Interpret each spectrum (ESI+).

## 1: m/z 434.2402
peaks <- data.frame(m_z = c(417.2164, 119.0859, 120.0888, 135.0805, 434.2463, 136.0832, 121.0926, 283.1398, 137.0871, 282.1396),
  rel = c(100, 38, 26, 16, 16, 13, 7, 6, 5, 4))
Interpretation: Fragments with one fitting formula: 119.0859 C9H11+. Observed at 0.6 min.

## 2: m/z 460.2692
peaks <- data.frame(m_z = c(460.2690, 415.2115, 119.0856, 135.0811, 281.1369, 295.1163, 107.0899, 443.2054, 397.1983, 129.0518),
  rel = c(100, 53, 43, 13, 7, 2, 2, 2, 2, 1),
  ion = c("C26H38NO6+ (precursor)", "C24H31O6+ (loss of C2H7N)", "C9H11+", "C9H11O+", "C15H21O5+", NA, NA, NA, NA, NA))
Interpretation: Tentative composition C26H38NO6+. Observed at 0.6 min.

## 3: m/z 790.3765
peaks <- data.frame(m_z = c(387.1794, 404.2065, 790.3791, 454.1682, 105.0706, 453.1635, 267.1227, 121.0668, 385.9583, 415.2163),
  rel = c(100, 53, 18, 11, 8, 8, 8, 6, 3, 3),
  ion = c("C22H27O6+", "C22H30NO6+", "C44H56NO12+ (precursor)", "C28H24NO5+", "C8H9+", NA, "C14H19O5+", NA, NA, NA))
Interpretation: Tentative composition C44H56NO12+. Another ion of the same compound would help confirm this. Observed at 0.6 min.

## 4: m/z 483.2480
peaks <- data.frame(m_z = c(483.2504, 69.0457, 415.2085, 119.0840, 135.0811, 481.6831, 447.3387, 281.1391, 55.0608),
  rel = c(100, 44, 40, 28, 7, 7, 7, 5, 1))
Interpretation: Fragments with one fitting formula: 135.0811 C9H11O+, 69.0457 C3H5N2+. Observed at 0.6 min.

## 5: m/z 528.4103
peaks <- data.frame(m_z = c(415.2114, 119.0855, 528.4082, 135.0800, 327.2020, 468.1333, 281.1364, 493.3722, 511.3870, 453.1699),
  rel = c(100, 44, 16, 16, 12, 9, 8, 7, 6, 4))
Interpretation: Tentative composition C26H58NO9+. This spectrum alone may not be enough to confirm it. Observed at 0.7 min.

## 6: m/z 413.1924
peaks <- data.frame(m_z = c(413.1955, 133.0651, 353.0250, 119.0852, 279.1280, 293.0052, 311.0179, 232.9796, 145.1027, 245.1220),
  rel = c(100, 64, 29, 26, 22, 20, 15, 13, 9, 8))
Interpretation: Tentative composition C22H30NaO6+. Observed at 0.7 min.

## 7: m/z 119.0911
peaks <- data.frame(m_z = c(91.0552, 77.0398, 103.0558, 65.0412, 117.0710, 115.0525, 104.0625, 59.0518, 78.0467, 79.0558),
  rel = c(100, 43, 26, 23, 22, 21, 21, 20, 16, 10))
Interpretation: Unknown. Observed at 0.8 min.

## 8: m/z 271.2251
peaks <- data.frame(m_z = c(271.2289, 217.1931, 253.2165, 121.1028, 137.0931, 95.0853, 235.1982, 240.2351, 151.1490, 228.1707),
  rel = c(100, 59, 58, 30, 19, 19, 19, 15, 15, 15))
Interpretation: Tentative composition C16H31O3+. This scan alone may not settle the call. Observed at 0.8 min.

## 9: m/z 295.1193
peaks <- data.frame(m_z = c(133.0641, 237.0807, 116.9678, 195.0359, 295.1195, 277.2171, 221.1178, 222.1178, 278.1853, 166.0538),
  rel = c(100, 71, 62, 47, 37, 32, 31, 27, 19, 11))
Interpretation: Tentative composition C15H19O6+. This spectrum alone may not be enough to confirm it. Some main peaks are unassigned, so the spectrum may be mixed. Observed at 0.8 min.

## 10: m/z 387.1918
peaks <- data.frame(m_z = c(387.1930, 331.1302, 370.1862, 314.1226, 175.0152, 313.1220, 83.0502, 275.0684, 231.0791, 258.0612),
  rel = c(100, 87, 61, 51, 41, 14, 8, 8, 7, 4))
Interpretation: Tentative composition C21H27N2O5+. Another ion of the same compound would help confirm this. Observed at 0.8 min.

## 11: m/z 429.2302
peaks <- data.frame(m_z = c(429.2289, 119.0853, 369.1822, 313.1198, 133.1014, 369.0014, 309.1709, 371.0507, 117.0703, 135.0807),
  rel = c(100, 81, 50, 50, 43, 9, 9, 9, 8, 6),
  ion = c("C25H33O6+ (precursor)", "C9H11+", NA, NA, "C10H13+", NA, "C17H25O5+", NA, "C9H9+", "C9H11O+"))
Interpretation: Tentative composition C25H33O6+. This scan alone may not settle the call. Observed at 0.8 min.

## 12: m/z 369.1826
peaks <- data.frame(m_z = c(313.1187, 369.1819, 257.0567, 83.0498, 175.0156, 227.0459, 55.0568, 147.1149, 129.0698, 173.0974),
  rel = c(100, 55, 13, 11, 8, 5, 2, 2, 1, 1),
  ion = c("C17H17N2O4+ (loss of C4H8)", "C21H25N2O4+ (precursor)", "C13H9N2O4+", "C5H7O+", NA, "C12H7N2O3+", NA, NA, NA, NA))
Interpretation: Tentative composition C21H25N2O4+. Observed at 0.8 min.

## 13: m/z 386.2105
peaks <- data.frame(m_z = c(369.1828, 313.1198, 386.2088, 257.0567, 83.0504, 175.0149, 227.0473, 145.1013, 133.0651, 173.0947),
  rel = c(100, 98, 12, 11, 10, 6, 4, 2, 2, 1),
  ion = c("C19H30O5P+ (loss of NH3)", "C15H22O5P+ (loss of C4H11N)", "C19H33NO5P+ (precursor)", "C11H14O5P+", NA, "C6H8O4P+", NA, NA, NA, NA))
Interpretation: Tentative composition C19H33NO5P+. Observed at 0.8 min.

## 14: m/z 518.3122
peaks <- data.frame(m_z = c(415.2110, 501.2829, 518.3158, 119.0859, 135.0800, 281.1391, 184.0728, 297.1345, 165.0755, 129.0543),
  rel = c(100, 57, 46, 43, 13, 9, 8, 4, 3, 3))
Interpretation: Formula candidates: C29H44NO7+ (score 0.66, explains 95%). If right, neutral C29H40O7, [M+NH4]+. Under C29H44NO7+: peaks explained: 501.2829 C29H41O7+, 415.2110 C24H31O6+, 297.1345 C15H21O6+, 281.1391 C15H21O5+, 135.0800 C9H11O+, 119.0859 C9H11+. Observed at 0.9 min.

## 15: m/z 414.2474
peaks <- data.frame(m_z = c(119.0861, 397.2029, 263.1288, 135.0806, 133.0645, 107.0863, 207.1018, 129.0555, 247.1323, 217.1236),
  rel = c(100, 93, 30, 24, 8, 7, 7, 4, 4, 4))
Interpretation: Fragments with one fitting formula: 119.0861 C9H11+, 107.0863 C8H11+. Observed at 0.9 min.

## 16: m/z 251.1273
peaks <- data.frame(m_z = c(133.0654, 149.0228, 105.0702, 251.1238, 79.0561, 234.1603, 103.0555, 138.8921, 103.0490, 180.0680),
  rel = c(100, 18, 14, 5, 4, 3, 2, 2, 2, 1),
  ion = c("C9H9O+", "C8H5O3+", "C8H9+", NA, NA, NA, NA, NA, NA, NA))
Interpretation: Likely formula C14H18O4 ([M+H]+, ion C14H19O4+). Observed at 0.9 min.

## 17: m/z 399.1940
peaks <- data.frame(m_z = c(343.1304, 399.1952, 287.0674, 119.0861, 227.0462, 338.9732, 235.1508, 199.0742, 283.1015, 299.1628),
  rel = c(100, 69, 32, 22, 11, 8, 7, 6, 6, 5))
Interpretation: Neutral losses: C4H8 to 343.1304. Fragments with one fitting formula: 119.0861 C9H11+. Observed at 0.9 min.

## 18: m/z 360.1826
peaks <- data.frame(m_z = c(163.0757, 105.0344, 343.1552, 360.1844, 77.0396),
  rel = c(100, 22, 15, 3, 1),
  ion = c("C10H11O2+", "C7H5O+", "C20H23O5+ (loss of NH3)", "C20H26NO5+ (precursor)", NA))
Interpretation: Tentatively Di(propylene glycol) dibenzoate, CC(COCC(C)OC(=O)c1ccccc1)OC(=O)c1ccccc1 or a related isomer (C20H22O5, [M+NH4]+). Observed at 1.0 min.
Possible structures for C20H22O5 [M+NH4]+ (probability): Di(propylene glycol) dibenzoate, CC(COCC(C)OC(=O)c1ccccc1)OC(=O)c1ccccc1, p=0.40; 3-(3-benzoyloxypropoxy)propyl benzoate, O=C(OCCCOCCCOC(=O)c1ccccc1)c1ccccc1, p=0.08; 2-(2-benzoyloxypropoxy)propyl benzoate, CC(COC(=O)c1ccccc1)OCC(C)OC(=O)c1ccccc1, p=0.04; 2-(1-benzoyloxypropan-2-yloxy)propyl benzoate, CC(COC(=O)c1ccccc1)OC(C)COC(=O)c1ccccc1, p=0.03; none of these, p=0.45

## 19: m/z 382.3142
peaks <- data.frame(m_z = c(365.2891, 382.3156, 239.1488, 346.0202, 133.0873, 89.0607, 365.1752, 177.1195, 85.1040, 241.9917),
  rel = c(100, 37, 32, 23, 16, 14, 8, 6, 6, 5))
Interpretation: Neutral losses: NH3 to 365.2891. Fragments with one fitting formula: 89.0607 C4H9O2+. Observed at 1.0 min.

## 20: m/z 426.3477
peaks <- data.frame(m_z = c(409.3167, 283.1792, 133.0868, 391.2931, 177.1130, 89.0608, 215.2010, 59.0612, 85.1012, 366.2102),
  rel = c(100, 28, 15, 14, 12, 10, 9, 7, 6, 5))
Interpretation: Fragments with one fitting formula: 133.0868 C6H13O3+, 89.0608 C4H9O2+, 85.1012 C6H13+, 59.0612 C2H7N2+. Observed at 1.0 min.

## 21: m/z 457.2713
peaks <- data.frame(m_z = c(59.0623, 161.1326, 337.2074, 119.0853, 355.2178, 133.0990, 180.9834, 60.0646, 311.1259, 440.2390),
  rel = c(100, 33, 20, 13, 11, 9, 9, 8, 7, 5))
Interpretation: Fragments with one fitting formula: 161.1326 C12H17+, 119.0853 C9H11+. Observed at 1.0 min.

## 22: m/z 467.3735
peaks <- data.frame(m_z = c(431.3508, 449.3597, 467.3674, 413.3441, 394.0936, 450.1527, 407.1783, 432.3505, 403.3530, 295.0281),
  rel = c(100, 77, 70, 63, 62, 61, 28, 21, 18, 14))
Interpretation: Tentative composition C28H51O5+. Observed at 1.0 min.

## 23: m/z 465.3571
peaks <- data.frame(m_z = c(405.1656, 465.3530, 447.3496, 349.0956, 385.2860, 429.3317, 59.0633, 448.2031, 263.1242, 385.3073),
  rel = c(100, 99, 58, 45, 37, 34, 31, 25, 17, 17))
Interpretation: Tentative composition C28H49O5+. Observed at 1.0 min.

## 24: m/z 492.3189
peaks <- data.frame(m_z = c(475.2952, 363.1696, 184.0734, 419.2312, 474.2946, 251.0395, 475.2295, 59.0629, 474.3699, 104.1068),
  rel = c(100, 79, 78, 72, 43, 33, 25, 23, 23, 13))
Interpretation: Neutral losses: NH3 to 475.2952. Fragments with one fitting formula: 104.1068 C5H14NO+. Observed at 1.0 min.

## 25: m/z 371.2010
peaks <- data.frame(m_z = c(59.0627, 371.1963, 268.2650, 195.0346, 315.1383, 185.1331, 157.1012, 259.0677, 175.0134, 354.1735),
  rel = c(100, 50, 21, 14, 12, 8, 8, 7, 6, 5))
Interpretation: Neutral losses: C4H8 to 315.1383. Fragments with one fitting formula: 157.1012 C12H13+. Observed at 1.1 min.

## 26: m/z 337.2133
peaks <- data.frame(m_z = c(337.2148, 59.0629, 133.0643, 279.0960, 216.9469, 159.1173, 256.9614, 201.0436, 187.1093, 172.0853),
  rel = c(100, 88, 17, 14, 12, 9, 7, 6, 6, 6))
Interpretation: Tentative composition C18H34KO3+. Another ion of the same compound would help confirm this. Observed at 1.1 min.

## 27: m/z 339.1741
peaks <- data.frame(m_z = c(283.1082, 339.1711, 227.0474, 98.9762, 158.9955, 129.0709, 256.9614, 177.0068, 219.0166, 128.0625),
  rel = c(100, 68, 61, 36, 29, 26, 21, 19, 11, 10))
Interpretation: Fragments with one fitting formula: 129.0709 C10H9+. Observed at 1.1 min.

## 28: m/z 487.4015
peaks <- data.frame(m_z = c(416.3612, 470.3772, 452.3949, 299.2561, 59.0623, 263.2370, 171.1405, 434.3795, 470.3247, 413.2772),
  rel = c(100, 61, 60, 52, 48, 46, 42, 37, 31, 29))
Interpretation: Neutral losses: NH3 to 470.3772. Observed at 1.1 min.

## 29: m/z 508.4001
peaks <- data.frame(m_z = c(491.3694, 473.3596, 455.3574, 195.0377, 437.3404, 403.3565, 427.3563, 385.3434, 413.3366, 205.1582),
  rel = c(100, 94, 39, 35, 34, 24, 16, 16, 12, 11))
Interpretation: Tentative composition C30H54NO5+. This spectrum alone may not be enough to confirm it. Observed at 1.1 min.

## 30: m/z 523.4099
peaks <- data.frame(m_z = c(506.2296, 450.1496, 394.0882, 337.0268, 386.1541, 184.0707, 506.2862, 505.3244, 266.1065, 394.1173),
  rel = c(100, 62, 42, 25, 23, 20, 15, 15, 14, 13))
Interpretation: Tentative composition C30H55N2O5+. Another ion of the same compound would help confirm this. Observed at 1.1 min.

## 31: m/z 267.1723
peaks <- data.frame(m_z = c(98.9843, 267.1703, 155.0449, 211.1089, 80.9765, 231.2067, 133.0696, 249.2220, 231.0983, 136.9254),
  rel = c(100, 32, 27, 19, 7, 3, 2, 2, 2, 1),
  ion = c("H4O4P+", "C12H28O4P+ (precursor)", NA, "C8H20O4P+ (loss of C4H8)", NA, NA, NA, NA, NA, NA))
Interpretation: [M+H]+ of C12H27O4P; best candidate, uncertain: Tributyl phosphate, CCCCOP(=O)(OCCCC)OCCCC. This scan alone may not settle the call. Observed at 1.1 min.
Possible structures for C12H27O4P [M+H]+ (probability): Tributyl phosphate, CCCCOP(=O)(OCCCC)OCCCC, p=0.70; Triisobutyl phosphate, CC(C)COP(=O)(OCC(C)C)OCC(C)C, p=0.05; none of these, p=0.25

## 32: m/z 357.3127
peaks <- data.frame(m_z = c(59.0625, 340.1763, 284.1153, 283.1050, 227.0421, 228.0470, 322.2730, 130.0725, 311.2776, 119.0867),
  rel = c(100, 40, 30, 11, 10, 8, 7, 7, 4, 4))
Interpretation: Tentative composition C20H41N2O3+. This scan alone may not settle the call. Some main peaks are unassigned, so the spectrum may be mixed. Observed at 1.1 min.

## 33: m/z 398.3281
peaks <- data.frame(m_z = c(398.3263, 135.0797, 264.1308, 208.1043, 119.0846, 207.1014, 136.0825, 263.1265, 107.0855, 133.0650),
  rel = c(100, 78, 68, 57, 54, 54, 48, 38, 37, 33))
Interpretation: Tentative composition C23H44NO4+. Observed at 1.2 min.

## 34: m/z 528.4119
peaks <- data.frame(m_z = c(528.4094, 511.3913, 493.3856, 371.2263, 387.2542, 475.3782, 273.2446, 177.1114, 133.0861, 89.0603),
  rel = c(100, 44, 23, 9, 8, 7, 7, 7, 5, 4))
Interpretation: The ion is C26H58NO9+. This scan alone may not settle the call. Observed at 1.2 min.

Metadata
Method: positive ion mode
Run type: pooled QC
Data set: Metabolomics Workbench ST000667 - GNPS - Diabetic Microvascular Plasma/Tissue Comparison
